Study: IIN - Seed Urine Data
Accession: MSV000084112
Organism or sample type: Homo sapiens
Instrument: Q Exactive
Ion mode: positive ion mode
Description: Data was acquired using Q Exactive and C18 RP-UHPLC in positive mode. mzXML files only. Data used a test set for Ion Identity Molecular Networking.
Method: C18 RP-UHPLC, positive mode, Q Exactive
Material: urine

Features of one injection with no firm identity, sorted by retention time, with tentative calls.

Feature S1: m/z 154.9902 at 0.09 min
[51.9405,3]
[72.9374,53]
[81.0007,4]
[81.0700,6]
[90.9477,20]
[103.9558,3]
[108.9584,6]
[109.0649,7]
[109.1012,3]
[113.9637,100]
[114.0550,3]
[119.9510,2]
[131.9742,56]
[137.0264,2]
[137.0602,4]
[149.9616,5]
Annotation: Likely inorganic or metal-containing ion.

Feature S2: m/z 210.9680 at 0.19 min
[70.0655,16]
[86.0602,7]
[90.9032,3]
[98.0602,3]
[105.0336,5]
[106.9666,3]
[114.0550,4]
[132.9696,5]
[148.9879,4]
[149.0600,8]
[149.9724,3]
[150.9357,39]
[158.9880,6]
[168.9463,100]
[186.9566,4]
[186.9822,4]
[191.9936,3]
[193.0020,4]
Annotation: Likely inorganic or metal-containing ion.

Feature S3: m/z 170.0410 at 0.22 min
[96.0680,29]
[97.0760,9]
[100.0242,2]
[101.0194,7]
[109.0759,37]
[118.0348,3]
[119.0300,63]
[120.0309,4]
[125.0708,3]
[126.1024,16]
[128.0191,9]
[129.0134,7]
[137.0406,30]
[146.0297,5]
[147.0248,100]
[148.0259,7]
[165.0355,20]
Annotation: Not annotated.

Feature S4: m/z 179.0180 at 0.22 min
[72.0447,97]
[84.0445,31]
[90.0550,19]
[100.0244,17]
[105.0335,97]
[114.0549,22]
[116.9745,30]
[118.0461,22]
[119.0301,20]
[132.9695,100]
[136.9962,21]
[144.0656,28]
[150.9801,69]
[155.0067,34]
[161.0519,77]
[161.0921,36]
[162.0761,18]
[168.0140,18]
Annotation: Unassigned.

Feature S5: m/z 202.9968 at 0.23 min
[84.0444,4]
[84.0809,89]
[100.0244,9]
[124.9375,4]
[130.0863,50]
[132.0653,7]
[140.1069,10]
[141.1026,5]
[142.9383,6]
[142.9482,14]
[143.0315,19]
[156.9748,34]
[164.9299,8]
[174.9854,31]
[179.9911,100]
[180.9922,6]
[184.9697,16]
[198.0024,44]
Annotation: Unknown.

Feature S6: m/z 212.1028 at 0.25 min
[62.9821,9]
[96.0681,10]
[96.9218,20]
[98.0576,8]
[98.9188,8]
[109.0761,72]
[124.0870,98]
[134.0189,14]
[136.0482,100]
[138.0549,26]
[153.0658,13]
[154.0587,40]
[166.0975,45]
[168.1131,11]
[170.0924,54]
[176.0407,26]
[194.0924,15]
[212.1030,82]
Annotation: Losses from the precursor: H2O to 194.0924, C2H2O to 170.0924, CO2 to 168.1131, CH2O2 to 166.0975. Fragments: 170.0924 C7H12N3O2+, 124.0870 C6H10N3+, 109.0761 C6H9N2+. [M+H]+ of C9H13N3O3; best candidate, uncertain: N-Acetyl-3-methylhistidine, CC(=O)NC(Cc1cncn1C)C(=O)O.
Possible structures for C9H13N3O3 [M+H]+ (probability): N-Acetyl-3-methylhistidine, CC(=O)NC(Cc1cncn1C)C(=O)O 54%; N-Acetyl-1-methyl-histidine, CC(=O)NC(Cc1cn(C)cn1)C(=O)O 13%; something else 33%

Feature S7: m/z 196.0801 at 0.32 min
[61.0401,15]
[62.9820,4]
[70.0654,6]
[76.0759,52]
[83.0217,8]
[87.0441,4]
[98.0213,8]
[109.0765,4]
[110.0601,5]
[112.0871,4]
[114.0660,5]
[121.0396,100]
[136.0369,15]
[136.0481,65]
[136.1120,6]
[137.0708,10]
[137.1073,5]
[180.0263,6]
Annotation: Small ions: 136.1120 C9H14N+, 76.0759 C3H10NO+, 70.0654 C4H8N+.

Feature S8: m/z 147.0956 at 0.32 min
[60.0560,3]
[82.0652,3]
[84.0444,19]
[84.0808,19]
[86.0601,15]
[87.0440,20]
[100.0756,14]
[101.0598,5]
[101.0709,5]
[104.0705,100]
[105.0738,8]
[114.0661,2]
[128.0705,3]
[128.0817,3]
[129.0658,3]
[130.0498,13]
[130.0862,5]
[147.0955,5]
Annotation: Likely formula C5H11N3O2 ([M+H]+, ion C5H12N3O2+). The selected precursor is its M+1 isotope peak.

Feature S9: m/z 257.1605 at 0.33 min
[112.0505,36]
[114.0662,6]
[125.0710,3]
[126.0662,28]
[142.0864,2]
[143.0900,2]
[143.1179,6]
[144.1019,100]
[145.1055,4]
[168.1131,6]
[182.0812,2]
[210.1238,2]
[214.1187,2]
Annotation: Best ion formula, uncertain: C11H21N4O3+.

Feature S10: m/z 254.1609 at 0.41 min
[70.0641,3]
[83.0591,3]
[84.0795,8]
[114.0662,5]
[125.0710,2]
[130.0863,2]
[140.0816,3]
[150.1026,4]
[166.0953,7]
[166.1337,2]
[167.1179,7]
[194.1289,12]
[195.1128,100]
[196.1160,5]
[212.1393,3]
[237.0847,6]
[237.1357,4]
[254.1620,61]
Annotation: Peaks explained: 237.1357 C11H17N4O2+, 195.1128 C10H15N2O2+, 194.1289 C10H16N3O+, 167.1179 C9H15N2O+, 150.1026 C8H12N3+, 114.0662 C4H8N3O+. Tentatively Verpacamide A, NC(N)=NCCCC1NC(=O)C2CCCN2C1=O or a related isomer (C11H19N5O2, [M+H]+). Class: Carboxylic acids and derivatives.
Possible structures for C11H19N5O2 [M+H]+ (probability): Verpacamide A, NC(N)=NCCCC1NC(=O)C2CCCN2C1=O 57%; something else 43%

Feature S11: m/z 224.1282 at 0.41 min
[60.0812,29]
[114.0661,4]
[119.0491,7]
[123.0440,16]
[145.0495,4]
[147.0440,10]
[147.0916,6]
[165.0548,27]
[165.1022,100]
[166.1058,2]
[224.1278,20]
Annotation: Losses from the precursor: C3H9N to 165.0548. Best ion formula, uncertain: C12H18NO3+. This scan alone may not settle the call.

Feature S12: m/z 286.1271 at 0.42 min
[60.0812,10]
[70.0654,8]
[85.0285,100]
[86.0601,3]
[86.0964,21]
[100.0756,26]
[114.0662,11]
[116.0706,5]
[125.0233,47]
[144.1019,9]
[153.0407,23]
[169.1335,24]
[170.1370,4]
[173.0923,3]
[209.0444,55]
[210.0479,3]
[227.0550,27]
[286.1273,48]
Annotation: Likely formula C13H19NO6 ([M+H]+, ion C13H20NO6+).
Possible structures for C13H19NO6 [M+H]+ (probability): 5-hydroxymethyl-2-furoylcarnitine, C[N+](C)(C)CC(CC(=O)[O-])OC(=O)c1ccc(CO)o1 51%; C=C(C(=C)C(=O)OC(CC(=O)[O-])C[N+](C)(C)C)C(=O)O 6%; something else 43%

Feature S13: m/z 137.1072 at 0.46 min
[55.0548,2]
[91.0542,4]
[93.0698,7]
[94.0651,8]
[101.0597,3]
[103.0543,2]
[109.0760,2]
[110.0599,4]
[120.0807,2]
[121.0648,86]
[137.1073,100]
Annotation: Fragments: 94.0651 C6H8N+, 93.0698 C7H9+, 91.0542 C7H7+. Ion formula C8H13N2+; adduct and structure open.

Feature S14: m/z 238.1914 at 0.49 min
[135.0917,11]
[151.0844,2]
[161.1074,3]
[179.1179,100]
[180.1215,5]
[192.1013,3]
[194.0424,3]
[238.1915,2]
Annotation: Losses from the precursor: C3H9N to 179.1179. Likely formula C13H23N3O ([M+H]+, ion C13H24N3O+).

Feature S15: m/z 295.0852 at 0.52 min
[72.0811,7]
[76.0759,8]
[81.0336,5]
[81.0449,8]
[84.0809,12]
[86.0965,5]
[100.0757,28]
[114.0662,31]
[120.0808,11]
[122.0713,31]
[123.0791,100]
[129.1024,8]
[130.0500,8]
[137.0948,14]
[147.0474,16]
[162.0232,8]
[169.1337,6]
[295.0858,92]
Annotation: Best ion formula, uncertain: C12H15N4O3S+.
Possible structures for C12H14N4O3S [M+H]+ (probability): Cc1ncc(Cn2c(C)c(CC(=O)O)sc2=O)c(N)n1 (in silico) 13%; something else 87%

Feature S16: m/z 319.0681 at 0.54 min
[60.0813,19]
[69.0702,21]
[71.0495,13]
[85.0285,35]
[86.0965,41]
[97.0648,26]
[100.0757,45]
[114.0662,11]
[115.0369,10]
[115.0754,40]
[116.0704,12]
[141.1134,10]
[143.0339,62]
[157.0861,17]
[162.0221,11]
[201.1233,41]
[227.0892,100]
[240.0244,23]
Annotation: Small ions: 115.0754 C6H11O2+, 100.0757 C5H10NO+, 86.0965 C5H12N+. Possible markers: 86.0965 (leucine or isoleucine immonium).

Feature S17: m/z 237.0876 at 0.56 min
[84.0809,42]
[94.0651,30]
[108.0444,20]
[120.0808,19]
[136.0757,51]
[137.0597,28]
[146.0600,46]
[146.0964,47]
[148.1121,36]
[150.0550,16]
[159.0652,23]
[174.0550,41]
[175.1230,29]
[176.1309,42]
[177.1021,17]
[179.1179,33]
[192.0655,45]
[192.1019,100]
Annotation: Losses from the precursor: CH3NO to 192.0655, C5H7NO3 to 108.0444. Assigned ions: 146.0964 C10H12N+, 136.0757 C8H10NO+. Best ion formula, uncertain: C11H13N2O4+.

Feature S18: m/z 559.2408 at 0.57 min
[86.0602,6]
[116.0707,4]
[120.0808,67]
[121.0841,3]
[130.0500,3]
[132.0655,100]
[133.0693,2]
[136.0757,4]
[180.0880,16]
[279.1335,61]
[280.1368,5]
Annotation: Small ions: 132.0655 C5H10NO3+, 120.0808 C8H10N+, 86.0602 C4H8NO+. Possible markers: 120.0808 (phenylalanine immonium).

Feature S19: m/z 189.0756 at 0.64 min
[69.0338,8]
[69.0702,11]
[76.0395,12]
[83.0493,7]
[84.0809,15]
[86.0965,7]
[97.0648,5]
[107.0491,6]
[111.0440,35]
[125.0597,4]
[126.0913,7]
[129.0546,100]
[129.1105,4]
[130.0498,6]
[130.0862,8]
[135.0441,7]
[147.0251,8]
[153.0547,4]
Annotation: Losses from the precursor: C2H4O2 to 129.0546. Small ions: 129.0546 C6H9O3+, 111.0440 C6H7O2+, 84.0809 C5H10N+.

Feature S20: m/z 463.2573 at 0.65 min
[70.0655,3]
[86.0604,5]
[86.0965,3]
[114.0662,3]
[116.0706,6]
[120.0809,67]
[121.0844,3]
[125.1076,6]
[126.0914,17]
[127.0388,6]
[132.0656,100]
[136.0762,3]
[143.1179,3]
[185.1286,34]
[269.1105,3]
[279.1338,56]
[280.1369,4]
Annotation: Small ions: 132.0656 C5H10NO3+, 126.0914 C7H12NO+, 120.0809 C8H10N+. Possible markers: 120.0809 (phenylalanine immonium).

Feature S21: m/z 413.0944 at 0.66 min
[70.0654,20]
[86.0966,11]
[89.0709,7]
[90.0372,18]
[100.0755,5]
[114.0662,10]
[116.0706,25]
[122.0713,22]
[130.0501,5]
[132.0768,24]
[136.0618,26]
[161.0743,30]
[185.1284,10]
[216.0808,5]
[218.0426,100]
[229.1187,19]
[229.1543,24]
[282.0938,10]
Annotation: Small ions: 136.0618 C5H6N5+, 122.0713 C6H8N3+, 116.0706 C5H10NO2+. Possible markers: 136.0618 (protonated adenine). Candidate ion formulas, none certain: C16H21N4O5S2+ (score 0.38, explains 91%).

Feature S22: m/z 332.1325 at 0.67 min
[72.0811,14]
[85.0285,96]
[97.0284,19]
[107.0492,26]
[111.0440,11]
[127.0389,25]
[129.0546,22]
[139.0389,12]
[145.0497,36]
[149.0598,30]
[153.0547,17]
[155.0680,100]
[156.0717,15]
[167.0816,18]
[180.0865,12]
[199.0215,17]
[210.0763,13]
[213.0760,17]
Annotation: Losses from the precursor: C8H13NO5 to 129.0546. Fragments: 149.0598 C9H9O2+, 145.0497 C6H9O4+, 129.0546 C6H9O3+, 127.0389 C6H7O3+, 107.0492 C7H7O+, 85.0285 C4H5O2+. Ion formula C14H22NO8+; adduct and structure open.

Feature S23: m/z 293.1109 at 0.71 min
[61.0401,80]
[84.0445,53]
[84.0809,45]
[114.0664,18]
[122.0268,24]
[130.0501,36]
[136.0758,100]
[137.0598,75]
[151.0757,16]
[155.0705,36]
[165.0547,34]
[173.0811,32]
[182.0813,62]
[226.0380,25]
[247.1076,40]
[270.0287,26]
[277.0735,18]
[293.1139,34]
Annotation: Small ions: 136.0758 C8H10NO+, 84.0809 C5H10N+, 84.0445 C4H6NO+. Possible markers: 136.0758 (tyrosine immonium), 84.0809 (lysine or pipecolate immonium), 84.0445 (glutamate or glutamine fragment).

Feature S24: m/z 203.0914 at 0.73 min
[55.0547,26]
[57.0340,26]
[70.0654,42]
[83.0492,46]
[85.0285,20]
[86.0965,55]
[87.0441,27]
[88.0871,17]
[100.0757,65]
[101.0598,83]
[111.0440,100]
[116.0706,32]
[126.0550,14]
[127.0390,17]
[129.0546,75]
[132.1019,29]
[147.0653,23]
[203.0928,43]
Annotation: Losses from the precursor: C6H10O4 to 57.0340. Small ions: 129.0546 C6H9O3+, 111.0440 C6H7O2+, 101.0598 C5H9O2+.

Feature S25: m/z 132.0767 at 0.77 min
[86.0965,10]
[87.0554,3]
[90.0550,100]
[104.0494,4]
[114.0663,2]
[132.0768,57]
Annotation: [M+H]+ of C4H9N3O2; best candidate, uncertain: Creatine, CN(CC(=O)O)C(=N)N. Class: Carboxylic acids and derivatives.
Possible structures for C4H9N3O2 [M+H]+ (probability): Creatine, CN(CC(=O)O)C(=N)N 65%; something else 35%
